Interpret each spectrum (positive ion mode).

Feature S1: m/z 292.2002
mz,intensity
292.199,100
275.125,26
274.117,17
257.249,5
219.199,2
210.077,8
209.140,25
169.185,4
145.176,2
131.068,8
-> The ion is C16H26N3O2+. A better scan would help confirm this. RT = 3.5 min

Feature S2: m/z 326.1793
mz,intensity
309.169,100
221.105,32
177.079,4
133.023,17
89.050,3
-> The ion is C13H28NO8+. A better scan would help confirm this. Some main peaks are unassigned, so the spectrum may be mixed. RT = 3.6 min

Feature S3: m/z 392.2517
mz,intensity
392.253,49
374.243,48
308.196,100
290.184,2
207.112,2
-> Tentative composition C21H34N3O4+. A better scan would help confirm this. Estimated probability 0.74. RT = 3.6 min.
Peak formulas, by exact mass: m/z 308.196 C16H26N3O3+ (loss of C5H8O) | m/z 374.243 C21H32N3O3+ (loss of H2O) | m/z 392.253 C21H34N3O4+ (precursor)

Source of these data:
Sample origin: Homo sapiens
Acquired on: LTQ Orbitrap Velos
Sample metadata: material: primary human microvascular endothelial cells; time: 24 h; treatment: icMERS-CoV infection; extract: MPLEx chloroform phase (lipids); method: lipidomics, positive mode, HSS T3 column, LTQ Orbitrap Velos
Project: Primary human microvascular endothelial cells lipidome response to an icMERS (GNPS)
Keywords: omics, lipidomics, MERS-CoV
